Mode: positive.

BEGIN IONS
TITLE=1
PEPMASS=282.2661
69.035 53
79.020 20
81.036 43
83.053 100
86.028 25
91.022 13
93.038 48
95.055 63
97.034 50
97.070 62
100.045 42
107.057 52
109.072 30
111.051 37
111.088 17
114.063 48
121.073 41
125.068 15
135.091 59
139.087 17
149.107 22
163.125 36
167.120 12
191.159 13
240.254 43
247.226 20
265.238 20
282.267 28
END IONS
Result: Neutral losses: C2H2O to 240.254. No confident formula. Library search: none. Retention 6.0 min.

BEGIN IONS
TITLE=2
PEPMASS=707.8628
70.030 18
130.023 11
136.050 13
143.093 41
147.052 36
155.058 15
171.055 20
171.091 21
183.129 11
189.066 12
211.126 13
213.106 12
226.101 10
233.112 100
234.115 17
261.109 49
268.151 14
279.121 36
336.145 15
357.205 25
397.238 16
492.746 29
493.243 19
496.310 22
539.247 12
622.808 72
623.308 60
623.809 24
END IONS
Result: Low-mass fragments fit 143.093 C5H11N4O+, 136.050 C6H6N3O+. No confident formula. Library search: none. Retention 2.8 min.

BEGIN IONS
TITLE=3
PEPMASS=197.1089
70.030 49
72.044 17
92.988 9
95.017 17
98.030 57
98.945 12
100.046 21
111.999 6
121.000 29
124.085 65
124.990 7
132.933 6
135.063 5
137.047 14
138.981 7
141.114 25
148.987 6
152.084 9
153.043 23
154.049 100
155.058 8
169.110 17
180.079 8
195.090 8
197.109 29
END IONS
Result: No confident formula. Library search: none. Retention 4.6 min.

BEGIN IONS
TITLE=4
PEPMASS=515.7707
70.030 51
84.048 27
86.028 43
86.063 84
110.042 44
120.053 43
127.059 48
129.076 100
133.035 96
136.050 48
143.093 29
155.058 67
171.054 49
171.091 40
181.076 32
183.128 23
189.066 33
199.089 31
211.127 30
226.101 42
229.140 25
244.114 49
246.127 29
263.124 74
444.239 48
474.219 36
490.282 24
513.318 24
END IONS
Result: Low-mass fragments fit 171.091 C11H11N2+, 143.093 C5H11N4O+. No confident formula. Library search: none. Retention 2.8 min.

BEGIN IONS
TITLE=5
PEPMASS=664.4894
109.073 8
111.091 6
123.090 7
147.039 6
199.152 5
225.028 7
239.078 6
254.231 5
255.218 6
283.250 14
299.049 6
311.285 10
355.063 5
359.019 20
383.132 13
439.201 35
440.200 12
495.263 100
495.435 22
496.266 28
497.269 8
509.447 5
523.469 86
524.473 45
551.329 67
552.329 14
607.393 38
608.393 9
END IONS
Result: Best ion formula, uncertain: C35H71NO8P+. Much of the strong signal is not assigned to this ion. Retention 6.9 min.

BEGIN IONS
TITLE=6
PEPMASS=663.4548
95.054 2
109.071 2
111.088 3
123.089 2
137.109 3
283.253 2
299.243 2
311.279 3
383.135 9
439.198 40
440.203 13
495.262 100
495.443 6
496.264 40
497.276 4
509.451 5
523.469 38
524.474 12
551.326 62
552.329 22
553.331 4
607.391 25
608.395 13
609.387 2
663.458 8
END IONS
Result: The ion is C42H64O4P+. This scan alone may not settle the call. Retention 7.0 min.

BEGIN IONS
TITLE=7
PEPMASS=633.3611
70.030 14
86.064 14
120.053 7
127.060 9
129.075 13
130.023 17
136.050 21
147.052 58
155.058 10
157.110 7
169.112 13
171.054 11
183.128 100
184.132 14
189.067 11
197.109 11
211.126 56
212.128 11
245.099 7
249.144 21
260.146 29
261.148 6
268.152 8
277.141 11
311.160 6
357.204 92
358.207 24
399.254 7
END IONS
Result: Low-mass fragments fit 136.050 C6H6N3O+. No confident formula. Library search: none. Retention 2.8 min.

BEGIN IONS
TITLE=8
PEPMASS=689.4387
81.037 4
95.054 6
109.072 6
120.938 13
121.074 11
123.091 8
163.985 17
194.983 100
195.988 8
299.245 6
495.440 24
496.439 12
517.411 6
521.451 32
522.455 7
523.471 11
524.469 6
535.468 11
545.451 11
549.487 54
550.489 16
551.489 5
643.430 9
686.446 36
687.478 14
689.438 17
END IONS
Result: Best ion formula, uncertain: C34H67NaO10P+. Another ion of the same compound would help confirm this. Retention 6.7 min.

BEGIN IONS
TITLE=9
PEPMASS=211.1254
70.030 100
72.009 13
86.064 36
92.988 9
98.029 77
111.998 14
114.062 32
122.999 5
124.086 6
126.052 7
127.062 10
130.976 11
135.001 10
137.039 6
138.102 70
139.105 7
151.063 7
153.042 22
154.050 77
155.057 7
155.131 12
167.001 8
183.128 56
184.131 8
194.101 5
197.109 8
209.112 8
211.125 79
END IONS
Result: No confident formula. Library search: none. Retention 3.9 min.

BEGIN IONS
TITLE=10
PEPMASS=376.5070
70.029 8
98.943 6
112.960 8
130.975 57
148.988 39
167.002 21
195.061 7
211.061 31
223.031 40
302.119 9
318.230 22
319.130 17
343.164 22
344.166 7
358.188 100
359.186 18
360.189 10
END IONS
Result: Reads as inorganic or metal-containing ion. This scan alone may not settle the call. Retention 4.6 min.

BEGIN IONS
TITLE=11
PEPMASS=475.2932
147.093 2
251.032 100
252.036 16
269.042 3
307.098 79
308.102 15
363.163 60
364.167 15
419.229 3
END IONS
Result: Best ion formula, uncertain: C26H35N8O+. Another ion of the same compound would help confirm this. Much of the strong signal is not assigned to this ion. Retention 5.7 min.

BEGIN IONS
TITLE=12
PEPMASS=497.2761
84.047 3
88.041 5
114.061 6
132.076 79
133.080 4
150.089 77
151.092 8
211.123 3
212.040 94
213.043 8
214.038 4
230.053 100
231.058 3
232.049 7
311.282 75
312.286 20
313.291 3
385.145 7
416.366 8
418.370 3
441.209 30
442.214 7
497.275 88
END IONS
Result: Best ion formula, uncertain: C26H34N8NaO+. This scan alone may not settle the call. Retention 5.7 min.

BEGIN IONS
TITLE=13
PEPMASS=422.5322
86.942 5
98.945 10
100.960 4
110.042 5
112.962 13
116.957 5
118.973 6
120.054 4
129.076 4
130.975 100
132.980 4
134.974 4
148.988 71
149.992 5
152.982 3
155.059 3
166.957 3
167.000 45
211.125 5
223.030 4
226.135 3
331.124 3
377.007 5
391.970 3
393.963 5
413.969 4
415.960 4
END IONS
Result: Reads as inorganic or metal-containing ion. Retention 4.0 min.

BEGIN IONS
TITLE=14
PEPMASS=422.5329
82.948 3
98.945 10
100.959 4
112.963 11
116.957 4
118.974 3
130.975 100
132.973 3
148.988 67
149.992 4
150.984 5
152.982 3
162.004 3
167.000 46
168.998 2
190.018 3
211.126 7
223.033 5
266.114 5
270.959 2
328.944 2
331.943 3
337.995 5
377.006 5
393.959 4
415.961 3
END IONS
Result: Reads as inorganic or metal-containing ion. Retention 4.6 min.

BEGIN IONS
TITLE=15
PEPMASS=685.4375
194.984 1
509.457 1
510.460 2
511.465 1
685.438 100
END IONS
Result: Best ion formula, uncertain: C37H67O7P2+. This scan alone may not settle the call. Retention 7.3 min.
Peak formulas, by exact mass: 509.457: C32H61O4+; 685.438: C37H67O7P2+ (precursor)

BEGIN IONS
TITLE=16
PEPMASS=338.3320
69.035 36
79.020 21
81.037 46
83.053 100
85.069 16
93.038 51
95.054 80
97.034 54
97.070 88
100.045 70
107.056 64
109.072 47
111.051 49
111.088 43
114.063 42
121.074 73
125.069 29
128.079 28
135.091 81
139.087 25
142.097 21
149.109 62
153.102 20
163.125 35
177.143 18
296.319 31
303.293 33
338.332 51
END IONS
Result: Low-mass fragments fit 135.091 C8H11N2+. No confident formula. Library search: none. Retention 6.8 min.

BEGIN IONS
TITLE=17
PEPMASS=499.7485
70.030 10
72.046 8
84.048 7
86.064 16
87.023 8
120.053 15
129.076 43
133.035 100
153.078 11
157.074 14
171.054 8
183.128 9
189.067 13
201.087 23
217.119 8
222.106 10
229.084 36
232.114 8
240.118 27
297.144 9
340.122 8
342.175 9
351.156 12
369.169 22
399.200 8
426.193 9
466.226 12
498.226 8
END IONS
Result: Low-mass fragments fit 153.078 C6H9N4O+. No confident formula. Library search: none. Retention 2.8 min.

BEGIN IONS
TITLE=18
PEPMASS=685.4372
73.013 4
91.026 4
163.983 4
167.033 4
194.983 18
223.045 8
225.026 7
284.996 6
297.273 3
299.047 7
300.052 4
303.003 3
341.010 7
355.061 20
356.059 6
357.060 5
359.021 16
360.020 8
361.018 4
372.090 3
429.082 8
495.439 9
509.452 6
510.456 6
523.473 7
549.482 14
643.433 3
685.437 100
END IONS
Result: The ion is C42H63NaO4P+. Another ion of the same compound would help confirm this. Retention 6.9 min.

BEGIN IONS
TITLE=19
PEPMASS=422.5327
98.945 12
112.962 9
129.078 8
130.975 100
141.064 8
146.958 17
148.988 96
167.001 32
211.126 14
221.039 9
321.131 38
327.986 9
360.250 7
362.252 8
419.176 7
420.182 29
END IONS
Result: Reads as inorganic or metal-containing ion. This scan alone may not settle the call. Retention 5.2 min.

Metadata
Species: Staphylococcus sp.
Instrument: impact HD
Extract: SPE HLB, 100% MeOH elution
Material: culture extract of skin isolate
Medium: TSB
Setting: human skin isolate
Dataset: Human Skin Microbiome Isolates
